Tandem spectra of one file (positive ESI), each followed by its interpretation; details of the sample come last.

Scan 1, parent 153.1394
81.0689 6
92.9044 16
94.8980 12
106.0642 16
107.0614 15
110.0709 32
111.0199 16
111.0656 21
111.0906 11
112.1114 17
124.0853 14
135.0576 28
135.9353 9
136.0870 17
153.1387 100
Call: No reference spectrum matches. No formula scored well. Small ions: 112.1114 C7H14N+. Elutes at 857 s.

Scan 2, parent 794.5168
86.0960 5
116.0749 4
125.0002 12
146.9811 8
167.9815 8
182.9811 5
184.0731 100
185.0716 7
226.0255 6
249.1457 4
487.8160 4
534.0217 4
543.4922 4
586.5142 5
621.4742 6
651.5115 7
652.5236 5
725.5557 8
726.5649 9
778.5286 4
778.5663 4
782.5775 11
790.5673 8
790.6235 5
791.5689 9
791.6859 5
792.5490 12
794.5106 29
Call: Ion formula probably C40H77NO12P+. Confidence 0.53. Elutes at 845 s.
Peaks:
86.0960 = C5H12N+
125.0002 = C2H6O4P+
184.0731 = C5H15NO4P+
226.0255 = C9H9NO4P+
651.5115 = C39H72O5P+
794.5106 = precursor

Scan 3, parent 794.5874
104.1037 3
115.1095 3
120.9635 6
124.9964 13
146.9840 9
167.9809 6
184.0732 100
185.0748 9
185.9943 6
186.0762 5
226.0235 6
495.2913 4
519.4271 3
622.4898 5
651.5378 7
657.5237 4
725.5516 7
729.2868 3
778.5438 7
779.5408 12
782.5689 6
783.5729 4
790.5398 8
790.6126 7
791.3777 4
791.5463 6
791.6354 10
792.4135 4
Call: A weak lead: PC 34:0;O2, C42H84NO10P, [M+H]+. A better scan would help confirm this. Confidence 0.60. Elutes at 846 s.
Peaks:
146.9840 = C4H4O4P+
184.0732 = C5H15NO4P+
185.9943 = C6H5NO4P+

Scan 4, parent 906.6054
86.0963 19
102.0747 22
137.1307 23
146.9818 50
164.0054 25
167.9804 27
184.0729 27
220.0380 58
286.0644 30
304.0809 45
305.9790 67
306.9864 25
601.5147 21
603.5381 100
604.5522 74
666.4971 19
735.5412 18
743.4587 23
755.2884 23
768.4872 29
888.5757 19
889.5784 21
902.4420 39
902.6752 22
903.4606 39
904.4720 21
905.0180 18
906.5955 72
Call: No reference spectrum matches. No formula scored well. Mass differences fit NH3 to 889.5784. Small ions: 86.0963 C5H12N+. Elutes at 811 s.

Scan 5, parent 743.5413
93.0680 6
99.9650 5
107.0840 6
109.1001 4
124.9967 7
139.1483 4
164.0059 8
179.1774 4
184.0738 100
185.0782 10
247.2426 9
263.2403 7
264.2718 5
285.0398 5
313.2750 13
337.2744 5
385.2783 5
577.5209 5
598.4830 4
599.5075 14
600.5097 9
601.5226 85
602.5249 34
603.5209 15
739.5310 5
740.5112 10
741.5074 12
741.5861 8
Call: Ion formula probably C41H77NO8P+. What was isolated is the M+1 isotope of that ion. Elutes at 801 s.

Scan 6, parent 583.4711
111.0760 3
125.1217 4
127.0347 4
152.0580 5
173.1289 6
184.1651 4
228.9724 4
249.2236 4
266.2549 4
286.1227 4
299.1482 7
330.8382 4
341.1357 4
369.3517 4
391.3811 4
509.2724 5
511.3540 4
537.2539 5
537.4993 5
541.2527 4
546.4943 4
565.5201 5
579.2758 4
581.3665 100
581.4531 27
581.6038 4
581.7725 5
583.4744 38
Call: Ion formula probably C36H64NaO4+. Another ion of the same compound would help confirm this. Elutes at 788 s.

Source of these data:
Sample origin: Homo sapiens
MS platform: maXis 4G
Preparation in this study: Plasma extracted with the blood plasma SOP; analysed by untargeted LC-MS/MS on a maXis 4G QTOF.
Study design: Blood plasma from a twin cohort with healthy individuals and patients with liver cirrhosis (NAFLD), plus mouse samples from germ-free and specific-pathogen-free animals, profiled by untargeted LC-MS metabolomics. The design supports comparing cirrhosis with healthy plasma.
Sample metadata: material: blood plasma; clinical group: liver cirrhosis
Data set: Nobel twin study blood plasma
